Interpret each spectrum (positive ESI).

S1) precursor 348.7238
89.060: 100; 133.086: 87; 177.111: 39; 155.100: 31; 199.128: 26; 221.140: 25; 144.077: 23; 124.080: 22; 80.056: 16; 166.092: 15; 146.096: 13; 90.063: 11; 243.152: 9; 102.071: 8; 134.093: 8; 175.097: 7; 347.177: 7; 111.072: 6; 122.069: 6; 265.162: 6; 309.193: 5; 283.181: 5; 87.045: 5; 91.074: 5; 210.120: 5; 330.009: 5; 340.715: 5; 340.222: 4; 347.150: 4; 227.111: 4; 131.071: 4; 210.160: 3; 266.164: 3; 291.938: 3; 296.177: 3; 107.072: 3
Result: Low-mass fragments fit 146.096 C10H12N+, 89.060 C4H9O2+. Observed at 3.1 min.

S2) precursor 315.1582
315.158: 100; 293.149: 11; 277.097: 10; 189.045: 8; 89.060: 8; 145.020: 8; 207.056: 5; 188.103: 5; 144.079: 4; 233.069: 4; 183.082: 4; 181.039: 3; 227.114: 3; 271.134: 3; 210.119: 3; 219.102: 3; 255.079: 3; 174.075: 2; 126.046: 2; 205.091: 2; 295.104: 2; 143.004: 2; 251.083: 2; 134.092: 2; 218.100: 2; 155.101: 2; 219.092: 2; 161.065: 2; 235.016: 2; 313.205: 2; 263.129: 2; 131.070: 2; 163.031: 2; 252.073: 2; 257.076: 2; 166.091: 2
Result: Ion formula probably C19H23O4+. This scan alone may not settle the call. Observed at 3.0 min.

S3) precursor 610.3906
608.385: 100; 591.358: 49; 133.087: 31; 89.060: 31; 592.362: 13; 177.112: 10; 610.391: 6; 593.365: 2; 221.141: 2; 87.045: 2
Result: Low-mass fragments fit 89.060 C4H9O2+. Observed at 3.0 min.

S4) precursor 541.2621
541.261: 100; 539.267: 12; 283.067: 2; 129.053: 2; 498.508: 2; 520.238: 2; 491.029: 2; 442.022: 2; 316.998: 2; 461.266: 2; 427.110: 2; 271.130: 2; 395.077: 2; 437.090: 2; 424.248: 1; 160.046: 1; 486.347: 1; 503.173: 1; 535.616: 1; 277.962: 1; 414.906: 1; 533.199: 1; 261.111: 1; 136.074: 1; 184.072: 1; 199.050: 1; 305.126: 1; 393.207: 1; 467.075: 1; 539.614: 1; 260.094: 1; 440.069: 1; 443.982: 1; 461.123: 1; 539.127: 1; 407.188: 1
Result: Ion formula probably C22H46KO12+. This scan alone may not settle the call. Observed at 2.8 min.

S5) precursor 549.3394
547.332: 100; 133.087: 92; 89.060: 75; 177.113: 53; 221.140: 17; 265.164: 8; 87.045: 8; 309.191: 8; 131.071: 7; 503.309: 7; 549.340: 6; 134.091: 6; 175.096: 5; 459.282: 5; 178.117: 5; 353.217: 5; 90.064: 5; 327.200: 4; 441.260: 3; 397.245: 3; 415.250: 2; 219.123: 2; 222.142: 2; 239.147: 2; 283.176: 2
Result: Low-mass fragments fit 131.071 C6H11O3+, 89.060 C4H9O2+, 87.045 C4H7O2+. Observed at 2.9 min.

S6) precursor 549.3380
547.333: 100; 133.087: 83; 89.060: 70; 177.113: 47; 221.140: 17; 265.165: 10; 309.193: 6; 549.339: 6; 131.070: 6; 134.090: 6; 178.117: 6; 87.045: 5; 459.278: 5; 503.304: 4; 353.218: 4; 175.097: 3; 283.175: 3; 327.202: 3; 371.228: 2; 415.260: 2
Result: Ion formula probably C24H51O13+. The selected precursor is its M+2 isotope peak. Estimated probability 0.55. Observed at 2.9 min.

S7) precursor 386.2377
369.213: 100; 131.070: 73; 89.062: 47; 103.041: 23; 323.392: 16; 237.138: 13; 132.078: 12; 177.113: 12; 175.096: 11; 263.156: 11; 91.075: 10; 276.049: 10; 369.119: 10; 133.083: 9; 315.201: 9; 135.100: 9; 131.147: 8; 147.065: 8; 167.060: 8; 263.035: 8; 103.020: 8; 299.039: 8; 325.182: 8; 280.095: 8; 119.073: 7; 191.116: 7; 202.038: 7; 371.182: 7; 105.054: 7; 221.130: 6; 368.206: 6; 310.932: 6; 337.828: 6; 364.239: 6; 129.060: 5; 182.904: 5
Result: The ion is C16H36NO9+. This scan alone may not settle the call. Estimated probability 0.96. Observed at 3.0 min.
Annotated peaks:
  m/z 91.075 C4H11O2+
  m/z 105.054 C4H9O3+
  m/z 131.070 C6H11O3+
  m/z 135.100 C6H15O3+
  m/z 147.065 C6H11O4+
  m/z 175.096 C8H15O4+
  m/z 177.113 C8H17O4+
  m/z 369.213 C16H33O9+

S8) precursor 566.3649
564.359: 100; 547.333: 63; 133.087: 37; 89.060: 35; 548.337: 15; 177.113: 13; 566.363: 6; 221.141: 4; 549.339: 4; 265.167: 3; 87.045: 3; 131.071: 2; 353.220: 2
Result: Low-mass fragments fit 89.060 C4H9O2+. Observed at 2.9 min.

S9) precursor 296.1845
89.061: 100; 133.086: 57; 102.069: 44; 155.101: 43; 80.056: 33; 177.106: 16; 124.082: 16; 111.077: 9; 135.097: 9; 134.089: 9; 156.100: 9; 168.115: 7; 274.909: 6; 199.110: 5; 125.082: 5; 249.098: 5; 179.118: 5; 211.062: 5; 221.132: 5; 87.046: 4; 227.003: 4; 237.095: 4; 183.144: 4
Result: Ion formula probably C16H26NO4+. This scan alone may not settle the call. Observed at 3.0 min.

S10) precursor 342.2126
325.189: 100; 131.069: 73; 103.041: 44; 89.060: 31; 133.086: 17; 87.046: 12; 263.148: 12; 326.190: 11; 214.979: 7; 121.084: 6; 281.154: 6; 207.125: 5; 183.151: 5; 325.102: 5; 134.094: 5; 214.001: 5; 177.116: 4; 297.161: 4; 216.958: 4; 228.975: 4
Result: Ion formula probably C14H32NO8+. This scan alone may not settle the call. Estimated probability 0.78. Observed at 2.9 min.
Annotated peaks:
  m/z 89.060 C4H9O2+
  m/z 131.069 C6H11O3+
  m/z 263.148 C12H23O6+

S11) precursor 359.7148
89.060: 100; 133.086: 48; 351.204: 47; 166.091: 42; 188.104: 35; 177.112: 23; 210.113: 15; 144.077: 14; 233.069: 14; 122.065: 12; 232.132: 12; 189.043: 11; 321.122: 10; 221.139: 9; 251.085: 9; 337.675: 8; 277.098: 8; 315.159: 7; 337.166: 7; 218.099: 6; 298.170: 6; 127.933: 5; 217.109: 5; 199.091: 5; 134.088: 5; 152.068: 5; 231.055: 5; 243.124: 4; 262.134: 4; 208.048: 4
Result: Low-mass fragments fit 89.060 C4H9O2+. Observed at 3.1 min.

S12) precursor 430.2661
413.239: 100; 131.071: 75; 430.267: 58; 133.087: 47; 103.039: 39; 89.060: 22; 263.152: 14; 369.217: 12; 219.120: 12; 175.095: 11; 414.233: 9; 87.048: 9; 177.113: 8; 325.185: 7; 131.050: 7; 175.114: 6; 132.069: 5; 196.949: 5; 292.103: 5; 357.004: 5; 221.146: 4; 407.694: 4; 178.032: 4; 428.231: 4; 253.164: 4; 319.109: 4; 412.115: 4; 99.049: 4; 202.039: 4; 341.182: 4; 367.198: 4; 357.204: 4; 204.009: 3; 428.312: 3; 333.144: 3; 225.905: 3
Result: Precursor loses NH3 to 413.239. Low-mass fragments fit 131.071 C6H11O3+, 103.039 C4H7O3+, 89.060 C4H9O2+. Observed at 3.1 min.

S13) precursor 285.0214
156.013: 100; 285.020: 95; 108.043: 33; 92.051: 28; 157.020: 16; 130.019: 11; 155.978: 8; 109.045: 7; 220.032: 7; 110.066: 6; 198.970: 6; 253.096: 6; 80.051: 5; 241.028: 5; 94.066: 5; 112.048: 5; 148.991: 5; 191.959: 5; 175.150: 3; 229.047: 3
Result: The ion is C10H10ClN4O2S+. This scan alone may not settle the call. Observed at 2.8 min.

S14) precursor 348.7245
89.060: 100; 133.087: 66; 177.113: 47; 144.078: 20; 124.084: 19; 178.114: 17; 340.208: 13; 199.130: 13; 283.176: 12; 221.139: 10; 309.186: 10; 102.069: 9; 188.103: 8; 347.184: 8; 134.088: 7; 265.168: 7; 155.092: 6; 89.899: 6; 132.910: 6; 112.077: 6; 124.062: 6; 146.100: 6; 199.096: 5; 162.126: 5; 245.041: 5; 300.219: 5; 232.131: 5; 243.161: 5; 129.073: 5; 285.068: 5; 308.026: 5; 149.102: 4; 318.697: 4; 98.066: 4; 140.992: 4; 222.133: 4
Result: Low-mass fragments fit 89.060 C4H9O2+. Observed at 3.1 min.

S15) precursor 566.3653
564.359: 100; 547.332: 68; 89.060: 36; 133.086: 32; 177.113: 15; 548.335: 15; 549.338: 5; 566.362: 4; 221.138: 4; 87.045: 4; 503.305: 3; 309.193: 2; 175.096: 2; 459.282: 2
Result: Low-mass fragments fit 89.060 C4H9O2+. Observed at 2.9 min.

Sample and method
Sample origin: Homo sapiens
Mass spectrometer: maXis
Study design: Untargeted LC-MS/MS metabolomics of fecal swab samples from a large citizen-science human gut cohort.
Material: feces
Extract: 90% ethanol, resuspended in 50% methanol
Clinical group: unhealthy (not otherwise specified)
Study: AmericanGut3K dataset
